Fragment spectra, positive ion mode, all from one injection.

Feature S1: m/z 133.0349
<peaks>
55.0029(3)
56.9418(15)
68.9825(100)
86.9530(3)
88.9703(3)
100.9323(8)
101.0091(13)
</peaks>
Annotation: Probably not a sample metabolite as such: magnesium adduct ion, MgC3H9O4+. Estimated probability 0.74. tR 749 s.

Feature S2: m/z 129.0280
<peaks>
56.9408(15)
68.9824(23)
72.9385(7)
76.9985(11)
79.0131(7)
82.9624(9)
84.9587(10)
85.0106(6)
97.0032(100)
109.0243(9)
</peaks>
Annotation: Likely inorganic or metal-containing ion. A better scan would help confirm this. Estimated probability 0.77. tR 709 s.

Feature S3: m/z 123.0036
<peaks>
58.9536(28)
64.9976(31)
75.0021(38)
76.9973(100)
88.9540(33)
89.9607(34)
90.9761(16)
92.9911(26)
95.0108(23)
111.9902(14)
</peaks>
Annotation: Likely inorganic or metal-containing ion. A better scan would help confirm this. Estimated probability 0.77. tR 778 s.

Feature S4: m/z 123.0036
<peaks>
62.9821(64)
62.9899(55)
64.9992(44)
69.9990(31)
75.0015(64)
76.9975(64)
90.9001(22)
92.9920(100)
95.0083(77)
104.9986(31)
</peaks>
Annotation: Losses from the precursor: CO to 95.0083, CH2O to 92.9920, CH2O2 to 76.9975, C2H4O2 to 62.9821. Formula: undetermined. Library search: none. tR 685 s.

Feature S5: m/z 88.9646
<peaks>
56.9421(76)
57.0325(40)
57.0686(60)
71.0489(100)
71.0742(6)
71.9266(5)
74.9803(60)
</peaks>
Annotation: Likely inorganic or metal-containing ion. A better scan would help confirm this. Estimated probability 0.54. tR 767 s.

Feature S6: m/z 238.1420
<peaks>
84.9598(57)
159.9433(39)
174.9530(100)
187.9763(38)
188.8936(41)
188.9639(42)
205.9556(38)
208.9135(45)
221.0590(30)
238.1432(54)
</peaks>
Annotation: The ion is C11H21NNaO3+. This ion alone may not settle the call. Some main peaks are unassigned, so the spectrum may be mixed. tR 678 s.

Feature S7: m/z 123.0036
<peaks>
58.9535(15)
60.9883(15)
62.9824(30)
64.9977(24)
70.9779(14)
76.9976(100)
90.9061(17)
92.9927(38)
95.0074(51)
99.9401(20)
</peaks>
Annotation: Losses from the precursor: CO to 95.0074, CH2O to 92.9927, CH2O2 to 76.9976, C2H4O2 to 62.9824. Formula: undetermined. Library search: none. tR 716 s.

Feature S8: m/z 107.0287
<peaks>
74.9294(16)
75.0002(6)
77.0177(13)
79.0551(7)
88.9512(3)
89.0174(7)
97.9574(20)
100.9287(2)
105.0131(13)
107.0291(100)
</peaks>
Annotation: Losses from the precursor: H2O to 89.0174, CH2O to 77.0177. Formula: undetermined. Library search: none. tR 643 s.

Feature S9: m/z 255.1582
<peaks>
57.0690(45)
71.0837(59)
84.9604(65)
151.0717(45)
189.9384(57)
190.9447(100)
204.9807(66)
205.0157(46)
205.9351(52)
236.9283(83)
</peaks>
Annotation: Formula: undetermined. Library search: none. tR 771 s.

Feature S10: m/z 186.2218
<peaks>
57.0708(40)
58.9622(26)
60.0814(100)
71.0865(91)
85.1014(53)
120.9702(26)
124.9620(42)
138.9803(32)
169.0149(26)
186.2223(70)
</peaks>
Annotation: Ion formula probably C12H28N+. tR 663 s.

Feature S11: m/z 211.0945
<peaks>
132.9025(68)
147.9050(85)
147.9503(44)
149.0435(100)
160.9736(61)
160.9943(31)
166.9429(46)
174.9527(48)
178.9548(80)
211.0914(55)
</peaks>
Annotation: The ion is C9H16NaO4+. This ion alone may not settle the call. Some main peaks are unassigned, so the spectrum may be mixed. tR 631 s.

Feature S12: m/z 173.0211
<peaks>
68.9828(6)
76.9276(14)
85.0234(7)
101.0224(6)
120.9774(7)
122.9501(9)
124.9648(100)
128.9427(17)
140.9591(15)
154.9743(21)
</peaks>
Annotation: Likely inorganic or metal-containing ion. Estimated probability 0.80. tR 655 s.

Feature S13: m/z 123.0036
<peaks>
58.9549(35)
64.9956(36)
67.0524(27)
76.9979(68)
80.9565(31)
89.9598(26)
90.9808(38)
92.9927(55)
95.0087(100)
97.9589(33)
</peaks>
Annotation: Likely inorganic or metal-containing ion. A better scan would help confirm this. Estimated probability 0.77. tR 654 s.

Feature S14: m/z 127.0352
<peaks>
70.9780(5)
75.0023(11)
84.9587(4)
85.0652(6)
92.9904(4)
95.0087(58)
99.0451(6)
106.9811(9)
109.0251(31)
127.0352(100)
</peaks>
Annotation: Probably not a sample metabolite as such: magnesium adduct ion, MgC3H7N2O2+. A better scan would help confirm this. Estimated probability 0.68. tR 634 s.

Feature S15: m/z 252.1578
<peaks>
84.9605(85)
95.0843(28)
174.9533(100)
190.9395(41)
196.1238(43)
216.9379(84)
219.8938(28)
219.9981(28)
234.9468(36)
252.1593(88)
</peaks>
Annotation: Ion formula probably C12H23NNaO3+. This ion alone may not settle the call. Some main peaks are unassigned, so the spectrum may be mixed. tR 738 s.

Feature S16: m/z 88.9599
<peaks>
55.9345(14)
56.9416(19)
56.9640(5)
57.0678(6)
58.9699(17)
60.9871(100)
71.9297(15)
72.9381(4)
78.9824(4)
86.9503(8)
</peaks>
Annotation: Likely inorganic or metal-containing ion. Estimated probability 0.80. tR 629 s.

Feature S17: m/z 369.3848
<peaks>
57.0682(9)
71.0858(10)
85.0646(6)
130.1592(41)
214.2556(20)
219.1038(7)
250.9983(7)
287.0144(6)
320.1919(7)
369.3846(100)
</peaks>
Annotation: Ion formula probably C23H49N2O+. tR 804 s.

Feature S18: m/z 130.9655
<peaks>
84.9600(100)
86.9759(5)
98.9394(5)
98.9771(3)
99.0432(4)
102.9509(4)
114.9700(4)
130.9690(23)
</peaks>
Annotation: Likely inorganic or metal-containing ion. A better scan would help confirm this. Estimated probability 0.75. tR 778 s.

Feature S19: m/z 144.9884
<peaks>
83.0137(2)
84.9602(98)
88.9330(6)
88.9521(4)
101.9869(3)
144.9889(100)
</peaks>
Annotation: Likely inorganic or metal-containing ion. A better scan would help confirm this. Estimated probability 0.73. tR 713 s.

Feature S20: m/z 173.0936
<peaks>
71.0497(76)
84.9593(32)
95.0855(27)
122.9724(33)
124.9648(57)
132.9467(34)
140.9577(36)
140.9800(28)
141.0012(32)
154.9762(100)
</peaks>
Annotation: The ion is C10H14NaO+. This ion alone may not settle the call. Some main peaks are unassigned, so the spectrum may be mixed. tR 686 s.

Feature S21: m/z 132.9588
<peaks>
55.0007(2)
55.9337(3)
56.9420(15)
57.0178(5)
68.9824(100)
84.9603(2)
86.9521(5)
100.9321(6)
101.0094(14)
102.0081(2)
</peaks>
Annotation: Likely inorganic or metal-containing ion. Estimated probability 0.80. tR 743 s.

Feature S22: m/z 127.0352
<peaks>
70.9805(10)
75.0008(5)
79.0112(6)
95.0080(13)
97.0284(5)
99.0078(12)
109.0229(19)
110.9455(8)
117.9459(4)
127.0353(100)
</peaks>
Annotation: Probably not a sample metabolite as such: magnesium adduct ion, MgC3H7N2O2+. A better scan would help confirm this. Estimated probability 0.62. tR 665 s.

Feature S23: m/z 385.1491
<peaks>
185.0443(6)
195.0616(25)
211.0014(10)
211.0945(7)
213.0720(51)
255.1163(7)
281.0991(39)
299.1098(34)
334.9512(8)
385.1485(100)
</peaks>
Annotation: [M+Na]+ of C16H26O9, probably CC(O)CC(=O)OC(C)CC(=O)OC(C)CC(=O)OC(C)CC(=O)O. Estimated probability 0.75. tR 651 s.
Peak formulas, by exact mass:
385.1485 C16H26NaO9+ (precursor)
213.0720 C8H14NaO5+
195.0616 C8H12NaO4+
Chance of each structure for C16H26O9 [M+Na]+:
CC(O)CC(=O)OC(C)CC(=O)OC(C)CC(=O)OC(C)CC(=O)O: 75%
something else: 25%

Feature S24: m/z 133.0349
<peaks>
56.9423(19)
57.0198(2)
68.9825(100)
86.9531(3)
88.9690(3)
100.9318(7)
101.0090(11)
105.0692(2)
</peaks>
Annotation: Probably not a sample metabolite as such: magnesium adduct ion, MgC3H9O4+. Estimated probability 0.74. tR 626 s.

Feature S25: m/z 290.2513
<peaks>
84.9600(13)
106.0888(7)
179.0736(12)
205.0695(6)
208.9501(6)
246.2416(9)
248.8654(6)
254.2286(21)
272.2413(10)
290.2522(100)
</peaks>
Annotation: Losses from the precursor: H2O to 272.2413, 2 H2O to 254.2286. Formula: undetermined. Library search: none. tR 734 s.

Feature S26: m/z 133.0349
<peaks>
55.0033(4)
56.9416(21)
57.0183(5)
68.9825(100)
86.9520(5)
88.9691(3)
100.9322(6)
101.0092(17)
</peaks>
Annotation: Probably not a sample metabolite as such: magnesium adduct ion, MgC3H9O4+. Estimated probability 0.74. tR 779 s.

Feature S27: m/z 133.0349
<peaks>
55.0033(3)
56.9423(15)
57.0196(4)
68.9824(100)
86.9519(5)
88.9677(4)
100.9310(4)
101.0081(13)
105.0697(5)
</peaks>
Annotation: Probably not a sample metabolite as such: magnesium adduct ion, MgC3H9O4+. Estimated probability 0.74. tR 656 s.

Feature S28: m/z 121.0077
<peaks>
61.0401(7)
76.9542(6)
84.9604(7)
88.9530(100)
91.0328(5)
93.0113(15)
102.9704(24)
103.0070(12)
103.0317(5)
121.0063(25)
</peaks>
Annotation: Likely inorganic or metal-containing ion. Estimated probability 0.80. tR 634 s.

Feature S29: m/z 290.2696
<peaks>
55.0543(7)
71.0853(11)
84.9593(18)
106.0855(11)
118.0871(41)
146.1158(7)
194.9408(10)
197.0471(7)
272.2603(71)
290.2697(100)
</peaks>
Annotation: Ion formula probably C16H36NO3+. Estimated probability 0.61. tR 702 s.
Peak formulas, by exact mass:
290.2697 C16H36NO3+ (precursor)
272.2603 C16H34NO2+ (loss of H2O)
146.1158 C7H16NO2+
118.0871 C5H12NO2+
106.0855 C4H12NO2+
71.0853 C5H11+
55.0543 C4H7+

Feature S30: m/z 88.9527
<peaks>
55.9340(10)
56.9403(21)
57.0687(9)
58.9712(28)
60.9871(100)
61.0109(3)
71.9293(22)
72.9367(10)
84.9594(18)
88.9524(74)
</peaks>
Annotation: Likely inorganic or metal-containing ion. Estimated probability 0.80. tR 630 s.

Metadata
Instrument: 6545 Q-TOF LC/MS
Run type: blank
Dataset: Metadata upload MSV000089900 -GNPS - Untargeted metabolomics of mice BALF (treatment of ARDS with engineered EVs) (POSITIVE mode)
